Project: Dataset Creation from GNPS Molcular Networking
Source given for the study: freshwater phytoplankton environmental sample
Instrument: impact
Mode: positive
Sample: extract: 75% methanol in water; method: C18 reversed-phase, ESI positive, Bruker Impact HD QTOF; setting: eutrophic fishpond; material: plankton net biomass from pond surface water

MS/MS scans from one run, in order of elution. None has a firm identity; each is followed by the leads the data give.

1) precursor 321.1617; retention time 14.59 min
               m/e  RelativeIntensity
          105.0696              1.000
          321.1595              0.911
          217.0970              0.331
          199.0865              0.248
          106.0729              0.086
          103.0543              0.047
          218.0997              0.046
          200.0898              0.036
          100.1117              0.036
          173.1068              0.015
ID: Ion C20H21N2O2+, likely [M+H]+ of C20H20N2O2; structure open.

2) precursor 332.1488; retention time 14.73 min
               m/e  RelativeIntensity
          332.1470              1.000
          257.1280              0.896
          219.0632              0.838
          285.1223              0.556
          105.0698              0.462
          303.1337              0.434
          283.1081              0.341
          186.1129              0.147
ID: Ion formula C16H23NNaO5+; adduct and structure open. This ion alone may not settle the call.

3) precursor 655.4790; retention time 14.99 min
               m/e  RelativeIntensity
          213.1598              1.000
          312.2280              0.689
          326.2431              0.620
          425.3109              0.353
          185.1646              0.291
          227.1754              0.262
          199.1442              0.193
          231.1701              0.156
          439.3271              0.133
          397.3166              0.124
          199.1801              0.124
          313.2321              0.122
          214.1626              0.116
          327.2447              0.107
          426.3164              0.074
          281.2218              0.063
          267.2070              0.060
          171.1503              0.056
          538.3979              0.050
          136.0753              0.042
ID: Tentatively CC(C)CC(N)C(=O)NC(CC(C)C)C(=O)NC(CC(C)C)C(=O)NC(C(=O)NC(C(=O)NC(C(=O)O)C(C)C)C(C)C)C(C)C or a related isomer (C33H62N6O7, [M+H]+).

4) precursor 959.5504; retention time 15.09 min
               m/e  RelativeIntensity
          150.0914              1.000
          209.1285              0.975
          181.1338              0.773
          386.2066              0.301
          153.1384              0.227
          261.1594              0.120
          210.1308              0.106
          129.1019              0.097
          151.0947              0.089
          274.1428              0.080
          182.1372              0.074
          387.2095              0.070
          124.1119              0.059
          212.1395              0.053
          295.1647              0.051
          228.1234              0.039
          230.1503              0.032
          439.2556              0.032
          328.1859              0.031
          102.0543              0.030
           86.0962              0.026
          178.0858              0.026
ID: By mass alone: 153.1384 C9H17N2+, 124.1119 C8H14N+. No formula scored well. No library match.

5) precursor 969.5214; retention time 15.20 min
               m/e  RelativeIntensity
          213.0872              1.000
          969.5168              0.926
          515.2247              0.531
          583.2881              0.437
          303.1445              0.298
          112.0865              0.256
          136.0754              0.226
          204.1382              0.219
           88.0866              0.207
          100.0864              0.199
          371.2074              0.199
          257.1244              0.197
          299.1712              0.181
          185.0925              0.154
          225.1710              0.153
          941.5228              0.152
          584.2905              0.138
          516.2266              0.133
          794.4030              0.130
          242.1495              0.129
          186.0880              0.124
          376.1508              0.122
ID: Mass differences fit CO to 941.5228. By mass alone: 112.0865 C5H10N3+, 100.0864 C4H10N3+, 88.0866 C3H10N3+. No formula scored well. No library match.

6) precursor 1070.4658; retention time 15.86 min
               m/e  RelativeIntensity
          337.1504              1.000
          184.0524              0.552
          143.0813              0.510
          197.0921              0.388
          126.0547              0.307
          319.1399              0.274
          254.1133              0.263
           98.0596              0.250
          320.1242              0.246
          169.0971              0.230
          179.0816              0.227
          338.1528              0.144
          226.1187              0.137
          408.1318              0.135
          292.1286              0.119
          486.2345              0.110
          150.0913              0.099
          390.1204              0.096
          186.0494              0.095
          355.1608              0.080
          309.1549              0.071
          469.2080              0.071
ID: Tentatively Anabaenopeptilide 202B, CCC(C)C1NC(=O)C(Cc2ccc(O)c(Cl)c2)N(C)C(=O)C(C(C)O)N2C(=O)C(CCC2O)NC(=O)C(CCc2ccc(O)cc2)NC(=O)C(NC(=O)C(CCC(N)=O)NC(=O)C2CCCN2C=O)C(C)OC1=O or a related isomer (C50H68ClN9O15, [M+H]+).
Possible structures for C50H68ClN9O15 [M+H]+ (probability): Anabaenopeptilide 202B, CCC(C)C1NC(=O)C(Cc2ccc(O)c(Cl)c2)N(C)C(=O)C(C(C)O)N2C(=O)C(CCC2O)NC(=O)C(CCc2ccc(O)cc2)NC(=O)C(NC(=O)C(CCC(N)=O)NC(=O)C2CCCN2C=O)C(C)OC1=O, p=0.50; other, p=0.50

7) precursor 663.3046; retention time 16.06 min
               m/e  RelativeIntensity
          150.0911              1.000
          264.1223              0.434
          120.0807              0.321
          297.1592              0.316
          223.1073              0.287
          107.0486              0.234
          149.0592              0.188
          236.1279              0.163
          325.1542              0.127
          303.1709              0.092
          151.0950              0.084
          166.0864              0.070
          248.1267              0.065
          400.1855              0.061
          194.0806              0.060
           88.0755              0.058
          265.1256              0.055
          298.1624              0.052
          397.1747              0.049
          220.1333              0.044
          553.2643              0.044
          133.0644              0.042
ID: By mass alone: 120.0807 C8H10N+, 88.0755 C4H10NO+. No formula scored well. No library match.

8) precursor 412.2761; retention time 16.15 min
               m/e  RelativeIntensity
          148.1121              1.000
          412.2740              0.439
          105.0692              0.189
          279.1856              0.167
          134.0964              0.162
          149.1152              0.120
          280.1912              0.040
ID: By mass alone: 148.1121 C10H14N+, 134.0964 C9H12N+, 105.0692 C8H9+. No formula scored well. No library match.

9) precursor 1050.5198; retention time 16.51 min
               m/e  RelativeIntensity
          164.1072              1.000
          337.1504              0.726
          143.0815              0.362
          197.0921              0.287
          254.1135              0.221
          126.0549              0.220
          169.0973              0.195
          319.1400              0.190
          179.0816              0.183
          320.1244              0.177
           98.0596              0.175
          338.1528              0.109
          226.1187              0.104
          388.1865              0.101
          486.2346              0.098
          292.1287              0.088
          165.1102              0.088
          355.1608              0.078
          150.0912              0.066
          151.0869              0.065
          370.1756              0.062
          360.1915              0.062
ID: Best ion formula, uncertain: C51H72N9O15+. Class: Peptidomimetics.
Possible structures for C51H71N9O15 [M+H]+ (probability): Anabaenopeptilide 202A, CCC(C)C1NC(=O)C(Cc2ccc(O)c(C)c2)N(C)C(=O)C(C(C)O)N2C(=O)C(CCC2O)NC(=O)C(CCc2ccc(O)cc2)NC(=O)C(NC(=O)C(CCC(N)=O)NC(=O)C2CCCN2C=O)C(C)OC1=O, p=0.30; CCC(C)C1NC(=O)C(Cc2ccc(OC)cc2)N(C)C(=O)C(C(C)O)N2C(=O)C(CCC2O)NC(=O)C(CCc2ccc(O)cc2)NC(=O)C(NC(=O)C(CCC(N)=O)NC(=O)C2CCCN2C=O)C(C)OC1=O, p=0.18; other, p=0.52

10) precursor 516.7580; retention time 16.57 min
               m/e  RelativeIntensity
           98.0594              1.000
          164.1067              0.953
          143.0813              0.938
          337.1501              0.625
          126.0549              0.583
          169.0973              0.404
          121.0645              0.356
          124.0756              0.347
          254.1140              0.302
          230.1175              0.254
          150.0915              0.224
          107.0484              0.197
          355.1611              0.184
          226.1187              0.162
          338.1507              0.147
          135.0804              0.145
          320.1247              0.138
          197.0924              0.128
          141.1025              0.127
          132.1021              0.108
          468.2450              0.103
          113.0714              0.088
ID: By mass alone: 150.0915 C9H12NO+, 143.0813 C6H11N2O2+, 141.1025 C7H13N2O+, 132.1021 C6H14NO2+, 113.0714 C5H9N2O+. No formula scored well. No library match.

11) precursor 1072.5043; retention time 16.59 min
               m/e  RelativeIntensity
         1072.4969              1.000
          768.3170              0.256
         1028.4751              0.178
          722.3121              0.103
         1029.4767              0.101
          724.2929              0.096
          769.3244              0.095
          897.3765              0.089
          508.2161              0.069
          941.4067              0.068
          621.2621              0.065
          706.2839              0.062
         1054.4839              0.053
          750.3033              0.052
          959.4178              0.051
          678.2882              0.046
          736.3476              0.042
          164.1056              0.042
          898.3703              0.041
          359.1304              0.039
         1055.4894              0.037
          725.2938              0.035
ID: Mass differences fit H2O to 1054.4839. Best ion formula, uncertain: C51H71N9NaO15+. Class: Peptidomimetics.
Possible structures for C51H71N9O15 [M+Na]+ (probability): Anabaenopeptilide 202A, CCC(C)C1NC(=O)C(Cc2ccc(O)c(C)c2)N(C)C(=O)C(C(C)O)N2C(=O)C(CCC2O)NC(=O)C(CCc2ccc(O)cc2)NC(=O)C(NC(=O)C(CCC(N)=O)NC(=O)C2CCCN2C=O)C(C)OC1=O, p=0.15; CCC(C)C1NC(=O)C(Cc2ccc(OC)cc2)N(C)C(=O)C(C(C)O)N2C(=O)C(CCC2O)NC(=O)C(CCc2ccc(O)cc2)NC(=O)C(NC(=O)C(CCC(N)=O)NC(=O)C2CCCN2C=O)C(C)OC1=O, p=0.08; other, p=0.77

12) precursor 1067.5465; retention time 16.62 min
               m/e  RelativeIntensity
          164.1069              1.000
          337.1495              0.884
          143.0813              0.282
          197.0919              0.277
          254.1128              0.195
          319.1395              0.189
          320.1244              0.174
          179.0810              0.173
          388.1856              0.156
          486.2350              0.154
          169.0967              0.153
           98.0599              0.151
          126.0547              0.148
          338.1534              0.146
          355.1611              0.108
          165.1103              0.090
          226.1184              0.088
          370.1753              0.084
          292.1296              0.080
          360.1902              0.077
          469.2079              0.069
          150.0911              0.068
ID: Best ion formula, uncertain: C51H75N10O15+. Class: Peptidomimetics.

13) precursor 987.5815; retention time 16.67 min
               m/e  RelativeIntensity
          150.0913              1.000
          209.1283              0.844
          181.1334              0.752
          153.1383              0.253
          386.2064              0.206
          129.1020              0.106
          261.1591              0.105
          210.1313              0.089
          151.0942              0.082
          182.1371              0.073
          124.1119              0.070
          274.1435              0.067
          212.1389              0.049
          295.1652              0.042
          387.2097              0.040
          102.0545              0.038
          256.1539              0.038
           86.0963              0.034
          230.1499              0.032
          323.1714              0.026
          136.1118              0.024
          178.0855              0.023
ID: Best ion formula, uncertain: C49H79N8O13+.

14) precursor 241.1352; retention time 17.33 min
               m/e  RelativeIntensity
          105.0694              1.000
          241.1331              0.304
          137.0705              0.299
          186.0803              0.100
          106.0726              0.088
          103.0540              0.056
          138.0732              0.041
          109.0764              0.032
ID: Likely Benmoxin, CC(NNC(=O)c1ccccc1)c1ccccc1 or a close isomer (C15H16N2O, [M+H]+). Class: Benzene and substituted derivatives.
Possible structures for C15H16N2O [M+H]+ (probability): Benmoxin, CC(NNC(=O)c1ccccc1)c1ccccc1, p=0.32; other, p=0.68

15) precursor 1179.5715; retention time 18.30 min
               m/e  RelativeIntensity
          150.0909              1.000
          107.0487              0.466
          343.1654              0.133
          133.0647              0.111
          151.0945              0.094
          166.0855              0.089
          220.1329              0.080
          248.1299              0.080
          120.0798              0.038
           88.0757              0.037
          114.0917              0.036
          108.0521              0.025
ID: Ion C66H79N6O14+, likely [2M+H]+ of C33H39N3O7; structure open. This ion alone may not settle the call.

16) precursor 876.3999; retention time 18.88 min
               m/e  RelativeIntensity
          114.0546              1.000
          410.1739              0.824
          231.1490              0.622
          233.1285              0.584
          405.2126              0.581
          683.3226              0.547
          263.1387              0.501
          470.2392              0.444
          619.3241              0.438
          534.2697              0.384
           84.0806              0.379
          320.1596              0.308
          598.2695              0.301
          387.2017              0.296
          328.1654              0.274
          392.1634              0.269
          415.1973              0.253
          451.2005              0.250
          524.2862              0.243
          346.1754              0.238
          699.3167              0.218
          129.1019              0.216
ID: By mass alone: 114.0546 C5H8NO2+, 84.0806 C5H10N+. No formula scored well. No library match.

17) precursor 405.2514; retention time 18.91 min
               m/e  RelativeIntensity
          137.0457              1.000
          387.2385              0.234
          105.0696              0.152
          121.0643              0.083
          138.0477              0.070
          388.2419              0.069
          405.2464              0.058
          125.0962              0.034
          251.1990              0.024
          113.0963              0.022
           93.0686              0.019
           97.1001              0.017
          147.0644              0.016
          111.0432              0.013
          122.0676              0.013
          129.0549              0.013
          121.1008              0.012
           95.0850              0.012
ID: Mass differences fit H2O to 387.2385. Ion C21H33N4O4+, likely [M+H]+ of C21H32N4O4; structure open.
Possible structures for C21H32N4O4 [M+H]+ (probability): O=C(O)CCCCCCCCCCCCCCC(=O)n1cnc2c(=O)[nH]cnc21 (in silico), p=0.07; CCCCCCC(C(=O)CCCCCCCC(=O)O)n1cnc2c(=O)[nH]cnc21 (in silico), p=0.03; other, p=0.90

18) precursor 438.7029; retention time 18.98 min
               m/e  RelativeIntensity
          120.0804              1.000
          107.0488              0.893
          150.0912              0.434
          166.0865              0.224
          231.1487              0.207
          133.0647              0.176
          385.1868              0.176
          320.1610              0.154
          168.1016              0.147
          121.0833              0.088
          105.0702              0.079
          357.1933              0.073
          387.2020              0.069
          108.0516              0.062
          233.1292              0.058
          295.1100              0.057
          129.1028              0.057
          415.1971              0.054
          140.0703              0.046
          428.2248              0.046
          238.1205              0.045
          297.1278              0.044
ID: By mass alone: 129.1028 C6H13N2O+, 120.0804 C8H10N+, 105.0702 C8H9+. No formula scored well. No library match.

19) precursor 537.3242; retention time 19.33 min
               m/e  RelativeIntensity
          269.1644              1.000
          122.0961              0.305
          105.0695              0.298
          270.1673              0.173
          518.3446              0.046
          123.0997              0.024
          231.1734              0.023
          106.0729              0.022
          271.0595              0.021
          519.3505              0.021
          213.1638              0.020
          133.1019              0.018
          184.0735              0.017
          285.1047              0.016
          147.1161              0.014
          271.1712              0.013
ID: Best ion formula, uncertain: C34H41N4O2+.

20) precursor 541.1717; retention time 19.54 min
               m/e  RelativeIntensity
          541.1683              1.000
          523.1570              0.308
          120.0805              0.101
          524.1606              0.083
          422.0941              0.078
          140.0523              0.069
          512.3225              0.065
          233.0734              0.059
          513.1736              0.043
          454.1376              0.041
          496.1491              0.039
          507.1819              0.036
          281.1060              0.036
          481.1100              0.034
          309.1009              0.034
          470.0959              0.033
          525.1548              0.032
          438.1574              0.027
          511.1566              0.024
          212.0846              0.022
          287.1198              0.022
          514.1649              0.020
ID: Mass differences fit H2O to 523.1570, CO to 513.1736, H2S to 507.1819. Ion C25H29N6O4S2+, likely [M+H]+ of C25H28N6O4S2; structure open.

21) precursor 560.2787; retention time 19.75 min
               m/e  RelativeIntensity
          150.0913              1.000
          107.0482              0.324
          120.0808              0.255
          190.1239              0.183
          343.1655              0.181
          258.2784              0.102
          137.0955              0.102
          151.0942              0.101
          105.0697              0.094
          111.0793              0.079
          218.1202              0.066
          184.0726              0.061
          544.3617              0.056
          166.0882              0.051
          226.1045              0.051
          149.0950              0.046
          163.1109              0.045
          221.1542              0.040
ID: By mass alone: 120.0808 C8H10N+, 105.0697 C8H9+. No formula scored well. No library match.

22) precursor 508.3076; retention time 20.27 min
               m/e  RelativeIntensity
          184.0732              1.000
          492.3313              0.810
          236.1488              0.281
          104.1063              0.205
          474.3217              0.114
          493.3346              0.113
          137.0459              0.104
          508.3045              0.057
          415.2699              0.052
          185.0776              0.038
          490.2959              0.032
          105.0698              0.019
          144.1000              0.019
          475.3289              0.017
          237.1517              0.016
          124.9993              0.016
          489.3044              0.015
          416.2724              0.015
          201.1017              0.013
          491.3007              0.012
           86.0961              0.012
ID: A weak lead: LPC 16:2;O, C24H46NO8P, [M+H]+.
